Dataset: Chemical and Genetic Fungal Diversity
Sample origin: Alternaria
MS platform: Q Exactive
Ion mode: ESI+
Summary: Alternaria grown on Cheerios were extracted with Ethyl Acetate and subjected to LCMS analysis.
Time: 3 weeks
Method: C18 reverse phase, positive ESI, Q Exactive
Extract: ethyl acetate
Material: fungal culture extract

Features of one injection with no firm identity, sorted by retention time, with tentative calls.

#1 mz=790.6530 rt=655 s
1) 601.5193 (55) C39H69O4+
2) 494.3923 (18)
3) 493.3889 (93) C30H53O5+
4) 492.3767 (16)
5) 491.3731 (81) C30H51O5+
6) 309.2788 (71) C20H37O2+
7) 227.2005 (100) C14H27O2+
8) 173.1172 (26) C9H17O3+
9) 135.1169 (16) C10H15+
10) 121.1012 (19) C9H13+
11) 109.1012 (89) C8H13+
12) 97.1012 (15) C7H13+
13) 95.0856 (45) C7H11+
14) 93.0699 (16) C7H9+
15) 83.0855 (25) C6H11+
16) 81.0700 (46) C6H9+
17) 69.0700 (22) C5H9+
18) 67.0544 (67) C5H7+
ID: Ion formula probably C48H88NO7+.

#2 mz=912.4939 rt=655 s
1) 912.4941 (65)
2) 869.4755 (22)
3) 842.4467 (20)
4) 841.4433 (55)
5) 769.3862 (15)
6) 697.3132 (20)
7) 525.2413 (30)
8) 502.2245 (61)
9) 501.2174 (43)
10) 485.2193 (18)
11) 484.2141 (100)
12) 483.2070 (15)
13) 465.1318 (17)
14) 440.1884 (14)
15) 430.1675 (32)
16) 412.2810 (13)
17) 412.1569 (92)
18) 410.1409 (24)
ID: No confident match or formula.

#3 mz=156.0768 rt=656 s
1) 139.1226 (7)
2) 139.0743 (27) C6H9N3O+•
3) 138.1025 (16)
4) 128.1070 (8)
5) 115.0948 (8)
6) 114.1027 (18)
7) 114.0915 (50)
8) 112.0871 (12) C5H10N3+
9) 111.0917 (13)
10) 110.0713 (100) C5H8N3+
11) 98.0964 (10)
12) 98.0475 (29)
13) 97.0761 (15) C5H9N2+
14) 97.0650 (7)
15) 72.0808 (10) C4H10N+
16) 70.0652 (9) C4H8N+
17) 69.0449 (31) C3H5N2+
18) 58.0654 (23) C3H8N+
ID: Tentatively histidine, NC(Cc1c[nH]cn1)C(=O)O (C6H9N3O2, [M+H]+).
Candidates for C6H9N3O2 [M+H]+, with the chance of each: histidine, NC(Cc1c[nH]cn1)C(=O)O 58%; not listed 42%

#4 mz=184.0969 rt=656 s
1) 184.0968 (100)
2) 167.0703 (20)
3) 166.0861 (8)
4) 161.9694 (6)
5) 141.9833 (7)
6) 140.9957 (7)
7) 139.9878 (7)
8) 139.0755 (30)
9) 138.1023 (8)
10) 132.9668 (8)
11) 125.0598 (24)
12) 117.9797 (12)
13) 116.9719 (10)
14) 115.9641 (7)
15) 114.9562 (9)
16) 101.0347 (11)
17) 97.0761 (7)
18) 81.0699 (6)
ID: Ion formula C9H14NO3+; adduct and structure open.

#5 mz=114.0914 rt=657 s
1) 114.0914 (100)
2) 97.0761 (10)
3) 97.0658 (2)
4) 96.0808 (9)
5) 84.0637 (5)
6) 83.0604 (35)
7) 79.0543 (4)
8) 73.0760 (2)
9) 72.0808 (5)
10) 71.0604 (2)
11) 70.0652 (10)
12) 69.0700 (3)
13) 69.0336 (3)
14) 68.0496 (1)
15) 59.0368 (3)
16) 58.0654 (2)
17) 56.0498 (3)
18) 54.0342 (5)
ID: C6H12NO+; most likely C6H11NO as [M+H]+. No structure assigned.

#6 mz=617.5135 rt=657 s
1) 617.5132 (100) C39H69O5+ precursor
2) 599.5062 (12)
3) 339.2884 (8) C21H39O3+
4) 149.1325 (6) C11H17+
5) 135.1170 (10) C10H15+
6) 123.1168 (8) C9H15+
7) 121.1013 (12) C9H13+
8) 119.0854 (8) C9H11+
9) 109.1013 (17) C8H13+
10) 107.0854 (9) C8H11+
11) 97.1013 (8) C7H13+
12) 95.0855 (29) C7H11+
13) 93.0699 (13) C7H9+
14) 83.0855 (12) C6H11+
15) 81.0699 (26) C6H9+
16) 69.0700 (11) C5H9+
17) 67.0544 (19) C5H7+
18) 55.0546 (6) C4H7+
ID: Ion formula probably C39H69O5+.

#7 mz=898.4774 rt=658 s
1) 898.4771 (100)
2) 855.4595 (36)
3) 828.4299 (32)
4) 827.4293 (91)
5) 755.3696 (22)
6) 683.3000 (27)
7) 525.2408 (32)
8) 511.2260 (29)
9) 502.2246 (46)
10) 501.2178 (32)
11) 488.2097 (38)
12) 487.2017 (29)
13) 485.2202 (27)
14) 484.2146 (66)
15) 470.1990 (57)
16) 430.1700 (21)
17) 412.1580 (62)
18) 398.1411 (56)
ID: Unassigned.

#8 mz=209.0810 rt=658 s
1) 209.0807 (33) C11H13O4+ precursor
2) 191.0701 (20) C11H11O3+
3) 169.0494 (13) C8H9O4+
4) 168.1010 (11)
5) 167.1051 (15)
6) 167.0703 (71) C9H11O3+
7) 166.1081 (11)
8) 164.0816 (12)
9) 163.0979 (32)
10) 154.0498 (15)
11) 151.0390 (100) C8H7O3+
12) 150.1023 (13)
13) 149.0598 (16) C9H9O2+
14) 138.1026 (10)
15) 125.0596 (10) C7H9O2+
16) 122.0713 (14)
17) 111.0916 (11)
18) 97.0760 (12)
ID: C11H13O4+; most likely C11H12O4 as [M+H]+. No structure assigned.

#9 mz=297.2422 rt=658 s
1) 279.2309 (39) C18H31O2+
2) 256.2632 (100)
3) 135.1168 (23) C10H15+
4) 121.1010 (21) C9H13+
5) 116.0527 (17)
6) 109.1011 (19) C8H13+
7) 107.0855 (16) C8H11+
8) 99.0804 (24) C6H11O+
9) 97.1012 (20) C7H13+
10) 95.0857 (41) C7H11+
11) 93.0698 (14) C7H9+
12) 87.0441 (23) C4H7O2+
13) 83.0856 (19) C6H11+
14) 81.0699 (34) C6H9+
15) 71.0856 (23) C5H11+
16) 69.0699 (21) C5H9+
17) 67.0542 (26) C5H7+
18) 57.0702 (14) C4H9+
ID: Ion formula C18H33O3+; adduct and structure open.

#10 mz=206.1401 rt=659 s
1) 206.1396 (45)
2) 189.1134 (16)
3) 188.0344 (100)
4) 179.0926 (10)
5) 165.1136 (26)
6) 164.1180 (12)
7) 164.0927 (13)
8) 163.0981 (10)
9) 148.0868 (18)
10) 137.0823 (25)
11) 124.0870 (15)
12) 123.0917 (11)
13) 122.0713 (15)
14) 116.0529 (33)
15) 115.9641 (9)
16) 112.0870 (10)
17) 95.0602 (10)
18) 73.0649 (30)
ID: Ion formula C10H16N5+; adduct and structure open. This ion alone may not settle the call.

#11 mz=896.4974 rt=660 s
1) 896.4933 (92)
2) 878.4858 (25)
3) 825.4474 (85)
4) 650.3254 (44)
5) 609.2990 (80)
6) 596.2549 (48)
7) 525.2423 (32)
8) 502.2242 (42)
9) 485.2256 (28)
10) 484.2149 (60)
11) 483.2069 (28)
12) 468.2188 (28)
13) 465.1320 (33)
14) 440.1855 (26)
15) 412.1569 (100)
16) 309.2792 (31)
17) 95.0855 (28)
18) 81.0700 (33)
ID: Precursor loses H2O to 878.4858. Low-mass fragments fit 95.0855 C7H11+, 81.0700 C6H9+.

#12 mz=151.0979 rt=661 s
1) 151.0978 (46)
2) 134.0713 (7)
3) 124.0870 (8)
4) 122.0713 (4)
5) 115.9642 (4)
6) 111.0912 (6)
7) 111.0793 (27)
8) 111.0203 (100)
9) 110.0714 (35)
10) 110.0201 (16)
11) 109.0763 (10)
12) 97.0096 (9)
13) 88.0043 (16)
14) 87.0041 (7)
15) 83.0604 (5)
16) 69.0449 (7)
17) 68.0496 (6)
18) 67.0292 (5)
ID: Ion formula probably C7H11N4+. Some main peaks are unassigned, so the spectrum may be mixed.

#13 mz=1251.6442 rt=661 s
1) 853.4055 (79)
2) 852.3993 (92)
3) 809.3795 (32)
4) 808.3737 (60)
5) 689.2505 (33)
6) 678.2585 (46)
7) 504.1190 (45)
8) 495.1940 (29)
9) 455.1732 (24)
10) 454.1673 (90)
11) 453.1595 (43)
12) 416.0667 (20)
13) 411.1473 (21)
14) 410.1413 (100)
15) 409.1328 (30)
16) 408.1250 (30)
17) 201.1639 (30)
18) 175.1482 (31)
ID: Not annotated.

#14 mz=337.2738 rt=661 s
1) 337.2738 (100) C21H37O3+ precursor
2) 231.9548 (8)
3) 135.1168 (7) C10H15+
4) 123.1171 (11) C9H15+
5) 121.1012 (10) C9H13+
6) 111.1167 (9) C8H15+
7) 109.1013 (25) C8H13+
8) 107.0854 (8) C8H11+
9) 97.1012 (13) C7H13+
10) 95.0856 (35) C7H11+
11) 93.0700 (12) C7H9+
12) 83.0856 (21) C6H11+
13) 81.0700 (39) C6H9+
14) 69.0700 (26) C5H9+
15) 67.0544 (24) C5H7+
16) 57.0702 (10) C4H9+
17) 57.0339 (11) C3H5O+
18) 55.0546 (10) C4H7+
ID: A weak lead: MG 18:2, C21H38O4, [M+H-H2O]+.

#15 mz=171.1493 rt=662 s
1) 171.1492 (100) C9H19N2O+ precursor
2) 154.1337 (2)
3) 130.1593 (1)
4) 130.0500 (3)
5) 126.1027 (3)
6) 113.1072 (1)
7) 111.0917 (2)
8) 90.0744 (1)
9) 89.0710 (56) C3H9N2O+
10) 85.0761 (1)
11) 84.0445 (2)
12) 83.0856 (7) C6H11+
13) 72.0445 (30) C3H6NO+
14) 59.0607 (1)
15) 55.0545 (2) C4H7+
ID: C9H19N2O+; most likely C9H18N2O as [M+H]+. No structure assigned.
Candidates for C9H18N2O [M+H]+, with the chance of each: 3-Cyclohexyl-1,1-dimethylurea, CN(C)C(=O)NC1CCCCC1 27%; not listed 73%

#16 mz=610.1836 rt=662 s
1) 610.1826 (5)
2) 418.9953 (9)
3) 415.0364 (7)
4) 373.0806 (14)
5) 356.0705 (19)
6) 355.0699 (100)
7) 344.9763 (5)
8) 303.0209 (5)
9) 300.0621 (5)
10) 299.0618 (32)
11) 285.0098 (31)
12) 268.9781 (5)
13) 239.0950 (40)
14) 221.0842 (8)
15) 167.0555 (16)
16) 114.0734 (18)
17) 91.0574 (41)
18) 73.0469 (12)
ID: Likely siloxane background ion.

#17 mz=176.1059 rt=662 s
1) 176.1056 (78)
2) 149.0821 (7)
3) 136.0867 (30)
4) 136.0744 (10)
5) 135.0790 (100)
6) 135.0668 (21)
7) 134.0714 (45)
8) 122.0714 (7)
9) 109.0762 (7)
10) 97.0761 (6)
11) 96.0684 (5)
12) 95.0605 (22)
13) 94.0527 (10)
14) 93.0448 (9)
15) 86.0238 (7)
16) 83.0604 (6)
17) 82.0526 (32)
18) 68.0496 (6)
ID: Low-mass fragments fit 149.0821 C7H9N4+, 136.0867 C7H10N3+, 135.0668 C6H7N4+, 134.0714 C7H8N3+, 122.0714 C6H8N3+, 109.0762 C6H9N2+, 68.0496 C4H6N+.

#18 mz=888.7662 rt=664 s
1) 853.7252 (40) C55H97O6+
2) 597.4871 (64)
3) 575.5040 (53) C37H67O4+
4) 573.4881 (39) C37H65O4+
5) 261.2215 (67) C18H29O+
6) 243.2110 (31) C18H27+
7) 135.1170 (37) C10H15+
8) 123.1168 (32) C9H15+
9) 121.1012 (37) C9H13+
10) 109.1013 (60) C8H13+
11) 107.0856 (35) C8H11+
12) 95.0855 (100) C7H11+
13) 93.0699 (47) C7H9+
14) 83.0855 (37) C6H11+
15) 81.0699 (100) C6H9+
16) 79.0543 (33) C6H7+
17) 71.0856 (35) C5H11+
18) 67.0544 (68) C5H7+
ID: Ion formula probably C55H102NO7+.

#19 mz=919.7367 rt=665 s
1) 919.7379 (100) C57H100NaO7+ precursor
2) 639.4969 (11)
3) 637.4808 (12)
4) 601.5257 (3)
5) 319.2247 (9) C18H32NaO3+
6) 309.2792 (8) C20H37O2+
7) 301.2139 (3) C18H30NaO2+
8) 199.1334 (3) C11H19O3+
9) 135.1171 (3) C10H15+
10) 121.1013 (4) C9H13+
11) 109.1014 (5) C8H13+
12) 107.0858 (3) C8H11+
13) 95.0857 (11) C7H11+
14) 93.0700 (5) C7H9+
15) 83.0857 (3) C6H11+
16) 81.0700 (12) C6H9+
17) 69.0701 (5) C5H9+
18) 67.0544 (9) C5H7+
ID: C57H100NaO7+; most likely C57H100O7 as [M+Na]+. No structure assigned.

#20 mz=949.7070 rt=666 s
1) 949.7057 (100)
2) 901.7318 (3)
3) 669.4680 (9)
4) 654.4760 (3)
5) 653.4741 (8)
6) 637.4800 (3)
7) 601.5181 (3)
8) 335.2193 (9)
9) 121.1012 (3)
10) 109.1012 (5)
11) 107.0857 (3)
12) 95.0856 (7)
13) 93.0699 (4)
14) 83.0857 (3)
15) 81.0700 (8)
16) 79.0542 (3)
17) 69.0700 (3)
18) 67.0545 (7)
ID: Low-mass fragments fit 121.1012 C9H13+, 109.1012 C8H13+, 107.0857 C8H11+, 95.0856 C7H11+, 93.0699 C7H9+, 83.0857 C6H11+, 81.0700 C6H9+, 79.0542 C6H7+, 69.0700 C5H9+, 67.0545 C5H7+.

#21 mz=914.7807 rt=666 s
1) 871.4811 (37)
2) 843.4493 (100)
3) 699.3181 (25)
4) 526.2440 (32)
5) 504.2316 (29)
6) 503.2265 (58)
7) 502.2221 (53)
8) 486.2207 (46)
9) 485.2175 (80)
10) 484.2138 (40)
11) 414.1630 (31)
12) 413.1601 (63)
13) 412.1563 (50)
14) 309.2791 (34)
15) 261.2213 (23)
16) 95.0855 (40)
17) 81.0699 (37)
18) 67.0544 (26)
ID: Ion formula C57H104NO7+; adduct and structure open.

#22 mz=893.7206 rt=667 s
1) 893.7177 (100) C55H98NaO7+ precursor
2) 637.4792 (14) C39H66NaO5+
3) 613.4838 (15) C39H65O5+
4) 319.2242 (9) C18H32NaO3+
5) 309.2791 (18) C20H37O2+
6) 277.2166 (14) C18H29O2+
7) 135.1167 (7) C10H15+
8) 121.1012 (10) C9H13+
9) 109.1013 (15) C8H13+
10) 107.0857 (10) C8H11+
11) 95.0856 (20) C7H11+
12) 93.0699 (11) C7H9+
13) 89.0597 (8)
14) 83.0855 (8) C6H11+
15) 81.0700 (22) C6H9+
16) 71.0856 (8) C5H11+
17) 69.0700 (9) C5H9+
18) 67.0544 (15) C5H7+
ID: Ion formula probably C55H98NaO7+.

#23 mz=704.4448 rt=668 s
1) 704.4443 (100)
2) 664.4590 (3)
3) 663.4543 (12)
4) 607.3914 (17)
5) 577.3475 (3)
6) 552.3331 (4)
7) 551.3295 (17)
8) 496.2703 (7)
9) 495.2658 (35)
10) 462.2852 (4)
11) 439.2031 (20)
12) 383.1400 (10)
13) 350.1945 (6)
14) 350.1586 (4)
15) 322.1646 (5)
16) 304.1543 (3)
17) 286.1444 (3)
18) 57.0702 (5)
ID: Ion formula C36H63N3NaO9+; adduct and structure open.

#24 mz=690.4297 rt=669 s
1) 690.4285 (100) C35H61N3NaO9+ precursor
2) 664.2492 (2)
3) 563.3314 (3)
4) 463.9423 (2)
5) 350.1936 (10)
6) 336.1780 (8)
7) 270.7220 (2)
8) 86.0513 (2)
9) 57.0704 (2) C4H9+
ID: C35H61N3NaO9+; most likely C35H61N3O9 as [M+Na]+. No structure assigned. Likely class: Peptidomimetics.
Candidates for C35H61N3O9 [M+Na]+, with the chance of each: Enniatin A1, CCC(C)C1C(=O)OC(C(C)C)C(=O)N(C)C(C(C)CC)C(=O)OC(C(C)C)C(=O)N(C)C(C(C)C)C(=O)OC(C(C)C)C(=O)N1C 18%; CCC(C)C1C(=O)OC(C(C)C)C(=O)N(C)C(CC(C)C)C(=O)OC(C(C)C)C(=O)N(C)C(C(C)C)C(=O)OC(C(C)C)C(=O)N1C 13%; CCC(C)C1OC(=O)C(C(C)C)N(C)C(=O)C(C(C)C)OC(=O)C(CC(C)C)N(C)C(=O)C(C(C)C)OC(=O)C(C(C)C)N(C)C1=O 8%; CCC(C)C1OC(=O)C(CC(C)C)N(C)C(=O)C(C(C)C)OC(=O)C(C(C)C)N(C)C(=O)C(C(C)C)OC(=O)C(C(C)C)N(C)C1=O 6%; not listed 55%

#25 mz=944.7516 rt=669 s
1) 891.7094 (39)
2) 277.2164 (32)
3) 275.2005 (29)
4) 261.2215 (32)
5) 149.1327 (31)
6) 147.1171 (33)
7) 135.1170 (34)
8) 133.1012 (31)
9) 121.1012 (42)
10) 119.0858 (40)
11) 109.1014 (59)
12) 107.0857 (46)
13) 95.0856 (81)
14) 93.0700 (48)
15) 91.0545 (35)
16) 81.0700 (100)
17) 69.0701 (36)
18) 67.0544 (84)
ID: Low-mass fragments fit 149.1327 C11H17+, 147.1171 C11H15+, 135.1170 C10H15+, 133.1012 C10H13+, 121.1012 C9H13+, 119.0858 C9H11+, 109.1014 C8H13+, 107.0857 C8H11+, 95.0856 C7H11+, 93.0700 C7H9+, 91.0545 C7H7+, 81.0700 C6H9+, 69.0701 C5H9+, 67.0544 C5H7+.
